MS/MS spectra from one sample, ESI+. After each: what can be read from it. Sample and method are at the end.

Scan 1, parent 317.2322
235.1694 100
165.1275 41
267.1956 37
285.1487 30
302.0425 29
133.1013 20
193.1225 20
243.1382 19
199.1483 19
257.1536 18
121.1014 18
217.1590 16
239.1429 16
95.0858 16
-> Likely formula C17H32O5 ([M+H]+, ion C17H33O5+). RT 1178 s.
Peak assignments: m/z 95.0858 C7H11+ | m/z 121.1014 C9H13+ | m/z 133.1013 C10H13+ | m/z 165.1275 C11H17O+ | m/z 199.1483 C15H19+ | m/z 217.1590 C15H21O+ | m/z 235.1694 C15H23O2+ loss of C2H10O3 | m/z 267.1956 C16H27O3+ loss of CH6O2

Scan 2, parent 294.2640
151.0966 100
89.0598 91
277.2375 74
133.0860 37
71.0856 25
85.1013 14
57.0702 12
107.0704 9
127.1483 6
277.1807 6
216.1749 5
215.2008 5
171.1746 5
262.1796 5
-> Tentatively 2-[2-(2-nonoxyethoxy)ethoxy]ethanol, CCCCCCCCCOCCOCCOCCO (C15H32O4, [M+NH4]+). Class: Organooxygen compounds. RT 1200 s.
Peak assignments: m/z 57.0702 C4H9+ | m/z 71.0856 C5H11+ | m/z 85.1013 C6H13+ | m/z 107.0704 C4H11O3+ | m/z 127.1483 C9H19+ | m/z 151.0966 C6H15O4+ | m/z 215.2008 C13H27O2+ loss of C2H9NO2 | m/z 277.2375 C15H33O4+ loss of NH3
Structure candidates for C15H32O4 [M+NH4]+, most likely first: 2-[2-(2-nonoxyethoxy)ethoxy]ethanol, CCCCCCCCCOCCOCCOCCO, p=51% | 2-[2-[2-(7-methyloctoxy)ethoxy]ethoxy]ethanol, CC(C)CCCCCCOCCOCCOCCO, p=3% | other, p=46%

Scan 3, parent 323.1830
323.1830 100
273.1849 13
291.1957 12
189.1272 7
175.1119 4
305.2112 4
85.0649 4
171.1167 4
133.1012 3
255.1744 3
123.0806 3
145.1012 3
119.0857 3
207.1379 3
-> Tentative composition C16H28NaO5+. RT 1181 s.
Peak assignments: m/z 85.0649 C5H9O+ | m/z 119.0857 C9H11+ | m/z 123.0806 C8H11O+ | m/z 133.1012 C10H13+ | m/z 145.1012 C11H13+ | m/z 171.1167 C13H15+ | m/z 175.1119 C12H15O+ | m/z 189.1272 C13H17O+ | m/z 207.1379 C13H19O2+ | m/z 323.1830 C16H28NaO5+ (precursor)

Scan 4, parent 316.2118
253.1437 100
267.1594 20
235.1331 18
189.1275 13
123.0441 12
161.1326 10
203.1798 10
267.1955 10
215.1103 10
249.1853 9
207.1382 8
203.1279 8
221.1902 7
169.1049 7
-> Likely formula C16H26O5 ([M+NH4]+, ion C16H30NO5+). RT 1183 s.
Peak assignments: m/z 123.0441 C7H7O2+ | m/z 161.1326 C12H17+ | m/z 189.1275 C13H17O+ | m/z 203.1279 C10H19O4+ | m/z 203.1798 C15H23+ | m/z 207.1382 C13H19O2+ | m/z 221.1902 C15H25O+ loss of CH5NO4 | m/z 235.1331 C14H19O3+ loss of C2H11NO2 | m/z 253.1437 C14H21O4+ loss of C2H9NO | m/z 267.1594 C15H23O4+ loss of CH7NO

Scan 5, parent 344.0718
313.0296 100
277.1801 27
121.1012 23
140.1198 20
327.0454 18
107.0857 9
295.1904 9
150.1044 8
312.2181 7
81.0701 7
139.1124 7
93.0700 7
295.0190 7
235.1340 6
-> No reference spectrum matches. Tentative formulas, best first: C15H19ClNO4S+, score 0.18. Mass differences fit NH3 to 327.0454, CH5N to 313.0296. Fragments with one fitting formula: 121.1012 C9H13+, 107.0857 C8H11+, 93.0700 C7H9+, 81.0701 C6H9+. RT 1181 s.

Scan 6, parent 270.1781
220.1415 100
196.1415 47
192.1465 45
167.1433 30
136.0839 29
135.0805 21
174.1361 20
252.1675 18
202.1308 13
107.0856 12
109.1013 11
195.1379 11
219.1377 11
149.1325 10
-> The ion is C15H25O4+. What was isolated is the M+1 isotope of that ion. RT 1198 s.

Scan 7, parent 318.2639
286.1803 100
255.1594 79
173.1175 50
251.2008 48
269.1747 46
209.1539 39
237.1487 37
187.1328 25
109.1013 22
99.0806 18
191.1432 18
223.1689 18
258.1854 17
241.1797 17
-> The ion is C17H36NO4+. Another ion of the same compound would help confirm this. RT 1202 s.

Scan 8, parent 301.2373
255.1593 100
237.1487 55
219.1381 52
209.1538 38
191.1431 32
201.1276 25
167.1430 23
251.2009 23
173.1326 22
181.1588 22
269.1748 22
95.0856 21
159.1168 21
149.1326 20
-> Tentative composition C17H33O4+. RT 1194 s.

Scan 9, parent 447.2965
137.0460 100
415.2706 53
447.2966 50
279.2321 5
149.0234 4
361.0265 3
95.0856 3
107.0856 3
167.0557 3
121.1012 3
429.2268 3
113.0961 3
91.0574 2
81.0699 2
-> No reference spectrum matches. Tentative formulas, best first: C24H39N4O4+, score 0.45. Mass differences fit CH4O to 415.2706. Fragments with one fitting formula: 137.0460 C5H5N4O+. RT 1190 s.

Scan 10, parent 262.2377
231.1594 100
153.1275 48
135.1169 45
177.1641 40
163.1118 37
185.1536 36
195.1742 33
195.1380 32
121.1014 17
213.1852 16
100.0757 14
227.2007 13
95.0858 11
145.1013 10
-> The ion is C14H32NO3+. Another ion of the same compound would help confirm this. RT 1222 s.

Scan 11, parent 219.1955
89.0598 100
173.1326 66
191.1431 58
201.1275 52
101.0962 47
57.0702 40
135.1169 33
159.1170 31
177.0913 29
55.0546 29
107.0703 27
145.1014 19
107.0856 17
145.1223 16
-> The ion is C12H27O3+. A better scan would help confirm this. RT 1197 s.
Peak assignments: m/z 55.0546 C4H7+ | m/z 57.0702 C4H9+ | m/z 101.0962 C6H13O+ | m/z 107.0703 C4H11O3+ | m/z 107.0856 C8H11+ | m/z 135.1169 C10H15+ loss of C2H12O3 | m/z 145.1223 C8H17O2+ loss of C4H10O
Structure candidates for C12H26O3 [M+H]+, most likely first: 1-[2-(2-butoxyethoxy)ethoxy]butane, CCCCOCCOCCOCCCC, p=10% | other, p=90%

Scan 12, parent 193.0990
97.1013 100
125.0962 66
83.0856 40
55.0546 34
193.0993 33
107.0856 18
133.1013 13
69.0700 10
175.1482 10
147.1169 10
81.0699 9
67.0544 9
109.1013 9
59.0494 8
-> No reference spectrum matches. Tentative formulas, best first: C8H18O3P+, score 0.22; C10H18KO+, score 0.08. Fragments with one fitting formula: 125.0962 C8H13O+, 109.1013 C8H13+, 107.0856 C8H11+, 97.1013 C7H13+, 83.0856 C6H11+, 81.0699 C6H9+, 69.0700 C5H9+, 67.0544 C5H7+, 59.0494 C3H7O+, 55.0546 C4H7+. RT 1200 s.

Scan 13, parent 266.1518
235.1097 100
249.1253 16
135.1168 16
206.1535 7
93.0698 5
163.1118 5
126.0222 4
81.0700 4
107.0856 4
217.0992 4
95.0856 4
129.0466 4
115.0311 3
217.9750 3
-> Tentative composition C12H25ClNO3+. Another ion of the same compound would help confirm this. RT 1197 s.
Peak assignments: m/z 81.0700 C6H9+ | m/z 93.0698 C7H9+ | m/z 107.0856 C8H11+ | m/z 135.1168 C10H15+ | m/z 217.0992 C11H18ClO2+ loss of CH7NO | m/z 235.1097 C11H20ClO3+ loss of CH5N | m/z 249.1253 C12H22ClO3+ loss of NH3

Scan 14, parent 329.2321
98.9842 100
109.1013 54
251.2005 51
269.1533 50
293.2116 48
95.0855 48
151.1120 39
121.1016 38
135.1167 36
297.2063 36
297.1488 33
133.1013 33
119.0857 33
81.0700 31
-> The ion is C18H33O5+. RT 1191 s.
Peak assignments: m/z 81.0700 C6H9+ | m/z 95.0855 C7H11+ | m/z 109.1013 C8H13+ | m/z 119.0857 C9H11+ | m/z 121.1016 C9H13+ | m/z 133.1013 C10H13+ | m/z 135.1167 C10H15+ | m/z 151.1120 C10H15O+ | m/z 251.2005 C16H27O2+ loss of C2H6O3 | m/z 293.2116 C18H29O3+ loss of 2 H2O | m/z 297.2063 C17H29O4+ loss of CH4O

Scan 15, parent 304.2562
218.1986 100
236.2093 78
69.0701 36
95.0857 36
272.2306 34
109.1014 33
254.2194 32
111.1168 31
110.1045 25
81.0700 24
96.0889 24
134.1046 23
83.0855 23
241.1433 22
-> Tentative composition C17H35O4+. What was isolated is the M+1 isotope of that ion. RT 1210 s.

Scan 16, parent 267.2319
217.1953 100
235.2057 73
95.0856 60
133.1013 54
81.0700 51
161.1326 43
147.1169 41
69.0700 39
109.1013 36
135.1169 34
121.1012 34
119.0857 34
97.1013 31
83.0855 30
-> Tentatively the lipid FA 16:1;O methyl ester (C17H32O3, [M+H-H2O]+). RT 1210 s.
Peak assignments: m/z 69.0700 C5H9+ | m/z 81.0700 C6H9+ | m/z 83.0855 C6H11+ | m/z 95.0856 C7H11+ | m/z 97.1013 C7H13+ | m/z 109.1013 C8H13+ | m/z 119.0857 C9H11+ | m/z 121.1012 C9H13+ | m/z 133.1013 C10H13+ | m/z 135.1169 C10H15+ | m/z 217.1953 C16H25+ loss of CH6O2 | m/z 235.2057 C16H27O+ loss of CH4O

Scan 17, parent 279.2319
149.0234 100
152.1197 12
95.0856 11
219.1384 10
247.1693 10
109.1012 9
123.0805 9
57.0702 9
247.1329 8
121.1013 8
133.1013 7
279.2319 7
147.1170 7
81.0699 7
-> The ion is C18H31O2+. Much of the strong signal is not assigned to this ion. RT 1200 s.

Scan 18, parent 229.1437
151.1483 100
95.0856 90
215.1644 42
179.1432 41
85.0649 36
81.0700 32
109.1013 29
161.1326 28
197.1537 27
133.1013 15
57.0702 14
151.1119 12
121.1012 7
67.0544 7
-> Likely formula C12H20O4 ([M+H]+, ion C12H21O4+). RT 1205 s.
Peak assignments: m/z 57.0702 C4H9+ | m/z 67.0544 C5H7+ | m/z 81.0700 C6H9+ | m/z 85.0649 C5H9O+ | m/z 95.0856 C7H11+ | m/z 109.1013 C8H13+ | m/z 121.1012 C9H13+ | m/z 133.1013 C10H13+ loss of C2H8O4 | m/z 151.1119 C10H15O+ loss of C2H6O3 | m/z 151.1483 C11H19+ loss of CH2O4

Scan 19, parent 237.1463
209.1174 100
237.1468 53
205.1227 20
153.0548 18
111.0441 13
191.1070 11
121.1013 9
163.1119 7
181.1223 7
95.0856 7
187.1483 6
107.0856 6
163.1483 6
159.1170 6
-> The ion is C12H22NaO3+. Another ion of the same compound would help confirm this. Much of the strong signal is not assigned to this ion. RT 1223 s.

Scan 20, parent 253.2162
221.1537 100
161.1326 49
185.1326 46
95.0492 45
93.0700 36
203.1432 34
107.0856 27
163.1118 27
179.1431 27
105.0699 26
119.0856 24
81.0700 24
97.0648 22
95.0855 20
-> The ion is C16H29O2+. RT 1212 s.
Peak assignments: m/z 81.0700 C6H9+ | m/z 93.0700 C7H9+ | m/z 95.0492 C6H7O+ | m/z 95.0855 C7H11+ | m/z 97.0648 C6H9O+ | m/z 105.0699 C8H9+ | m/z 107.0856 C8H11+ | m/z 119.0856 C9H11+ | m/z 179.1431 C12H19O+ loss of C4H10O

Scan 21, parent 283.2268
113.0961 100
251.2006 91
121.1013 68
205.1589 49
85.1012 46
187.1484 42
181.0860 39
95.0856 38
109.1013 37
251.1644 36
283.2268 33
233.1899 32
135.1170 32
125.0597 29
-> Likely formula C17H30O3 ([M+H]+, ion C17H31O3+). RT 1208 s.
Peak assignments: m/z 85.1012 C6H13+ | m/z 95.0856 C7H11+ | m/z 109.1013 C8H13+ | m/z 113.0961 C7H13O+ | m/z 121.1013 C9H13+ | m/z 125.0597 C7H9O2+ | m/z 135.1170 C10H15+ | m/z 187.1484 C14H19+ loss of C3H12O3 | m/z 205.1589 C14H21O+ loss of C3H10O2 | m/z 233.1899 C16H25O+ loss of CH6O2 | m/z 251.2006 C16H27O2+ loss of CH4O | m/z 283.2268 C17H31O3+ (precursor)

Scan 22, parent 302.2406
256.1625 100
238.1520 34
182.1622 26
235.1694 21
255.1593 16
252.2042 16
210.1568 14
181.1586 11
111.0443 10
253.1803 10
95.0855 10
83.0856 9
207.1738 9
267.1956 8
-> Tentative composition C17H33O4+. What was isolated is the M+1 isotope of that ion. RT 1212 s.

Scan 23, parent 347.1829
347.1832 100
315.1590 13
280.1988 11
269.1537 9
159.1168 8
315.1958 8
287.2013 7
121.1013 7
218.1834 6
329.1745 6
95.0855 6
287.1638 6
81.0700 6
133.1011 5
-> Likely formula C18H28O5 ([M+Na]+, ion C18H28NaO5+). Another ion of the same compound would help confirm this. RT 1206 s.
Peak assignments: m/z 81.0700 C6H9+ | m/z 95.0855 C7H11+ | m/z 121.1013 C9H13+ | m/z 133.1011 C10H13+ | m/z 159.1168 C12H15+ | m/z 269.1537 C18H21O2+ loss of H7NaO3 | m/z 287.1638 C18H23O3+ loss of H5NaO2 | m/z 347.1832 C18H28NaO5+ (precursor)

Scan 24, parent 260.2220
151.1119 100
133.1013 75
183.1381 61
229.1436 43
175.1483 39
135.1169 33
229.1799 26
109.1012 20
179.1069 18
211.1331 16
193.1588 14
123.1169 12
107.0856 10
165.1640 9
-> Likely formula C14H26O3 ([M+NH4]+, ion C14H30NO3+). RT 1206 s.
Peak assignments: m/z 107.0856 C8H11+ | m/z 109.1012 C8H13+ | m/z 123.1169 C9H15+ | m/z 133.1013 C10H13+ | m/z 135.1169 C10H15+ | m/z 165.1640 C12H21+ loss of C2H9NO3 | m/z 175.1483 C13H19+ loss of CH11NO3 | m/z 183.1381 C11H19O2+ loss of C3H11NO | m/z 193.1588 C13H21O+ loss of CH9NO2 | m/z 229.1799 C13H25O3+ loss of CH5N

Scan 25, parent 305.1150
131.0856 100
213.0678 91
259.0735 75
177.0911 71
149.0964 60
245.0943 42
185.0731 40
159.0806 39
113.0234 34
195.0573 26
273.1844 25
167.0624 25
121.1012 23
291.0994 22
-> Likely formula C14H21ClO5 ([M+H]+, ion C14H22ClO5+). RT 1202 s.
Peak assignments: m/z 113.0234 C5H5O3+ | m/z 121.1012 C9H13+ | m/z 131.0856 C10H11+ | m/z 149.0964 C10H13O+ | m/z 159.0806 C11H11O+ | m/z 167.0624 C10H12Cl+ | m/z 177.0911 C11H13O2+ | m/z 185.0731 C10H14ClO+ | m/z 195.0573 C11H12ClO+ | m/z 213.0678 C11H14ClO2+ loss of C3H8O3 | m/z 245.0943 C12H18ClO3+ loss of C2H4O2 | m/z 259.0735 C12H16ClO4+ loss of C2H6O | m/z 291.0994 C13H20ClO5+ loss of CH2

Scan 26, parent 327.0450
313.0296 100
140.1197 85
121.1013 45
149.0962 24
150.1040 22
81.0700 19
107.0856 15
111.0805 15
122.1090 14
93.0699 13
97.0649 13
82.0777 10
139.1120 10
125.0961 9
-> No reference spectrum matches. Tentative formulas, best first: C15H16ClO4S+, score 0.20. Fragments with one fitting formula: 125.0961 C8H13O+, 121.1013 C9H13+, 111.0805 C7H11O+, 107.0856 C8H11+, 97.0649 C6H9O+, 93.0699 C7H9+, 81.0700 C6H9+. RT 1178 s.

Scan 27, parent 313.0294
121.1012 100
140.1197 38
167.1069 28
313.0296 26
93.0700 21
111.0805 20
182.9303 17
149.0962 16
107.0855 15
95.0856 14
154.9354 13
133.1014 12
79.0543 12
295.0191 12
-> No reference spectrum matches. No formula scored well. Mass differences fit H2O to 295.0191. Fragments with one fitting formula: 111.0805 C7H11O+, 107.0855 C8H11+, 95.0856 C7H11+, 93.0700 C7H9+, 79.0543 C6H7+. RT 1189 s.

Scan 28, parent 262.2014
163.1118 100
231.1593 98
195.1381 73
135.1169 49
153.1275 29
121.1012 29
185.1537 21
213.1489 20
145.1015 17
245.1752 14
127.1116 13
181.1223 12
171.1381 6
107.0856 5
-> [M+NH4]+ of C13H24O4; a weak lead is Dimethyl undecanedioate, COC(=O)CCCCCCCCCC(=O)OC or something close to it. RT 1214 s.
Peak assignments: m/z 107.0856 C8H11+ | m/z 121.1012 C9H13+ | m/z 127.1116 C8H15O+ | m/z 135.1169 C10H15+ | m/z 145.1015 C11H13+ | m/z 153.1275 C10H17O+ | m/z 163.1118 C11H15O+ loss of C2H13NO3 | m/z 171.1381 C10H19O2+ loss of C3H9NO2 | m/z 181.1223 C11H17O2+ loss of C2H11NO2 | m/z 185.1537 C11H21O2+ loss of C2H7NO2 | m/z 195.1381 C12H19O2+ loss of CH9NO2 | m/z 213.1489 C12H21O3+ loss of CH7NO | m/z 231.1593 C12H23O4+ loss of CH5N | m/z 245.1752 C13H25O4+ loss of NH3
Structure candidates for C13H24O4 [M+NH4]+, most likely first: Dimethyl undecanedioate, COC(=O)CCCCCCCCCC(=O)OC, p=43% | Brassylic acid, O=C(O)CCCCCCCCCCCC(=O)O, p=3% | 12-methoxy-12-oxododecanoic acid, COC(=O)CCCCCCCCCCC(=O)O, p=3% | other, p=51%

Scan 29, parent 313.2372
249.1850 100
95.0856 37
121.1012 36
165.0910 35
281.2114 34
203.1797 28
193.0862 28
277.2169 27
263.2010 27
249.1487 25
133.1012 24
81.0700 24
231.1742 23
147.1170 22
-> Likely formula C18H32O4 ([M+H]+, ion C18H33O4+). RT 1223 s.
Peak assignments: m/z 81.0700 C6H9+ | m/z 95.0856 C7H11+ | m/z 121.1012 C9H13+ | m/z 133.1012 C10H13+ | m/z 147.1170 C11H15+ | m/z 165.0910 C10H13O2+ | m/z 203.1797 C15H23+ | m/z 231.1742 C16H23O+ loss of C2H10O3 | m/z 249.1850 C16H25O2+ loss of C2H8O2 | m/z 263.2010 C17H27O2+ loss of CH6O2 | m/z 277.2169 C18H29O2+ loss of 2 H2O | m/z 281.2114 C17H29O3+ loss of CH4O

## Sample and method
Listed for the study as a whole: Synechococcus, environmental samples
Mass spectrometer: Q Exactive HF
Preparation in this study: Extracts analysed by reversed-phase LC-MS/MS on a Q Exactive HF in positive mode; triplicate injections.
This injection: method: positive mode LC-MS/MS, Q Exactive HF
Project: DOM Interlab-LCMS 2021 - Lab24
Accession: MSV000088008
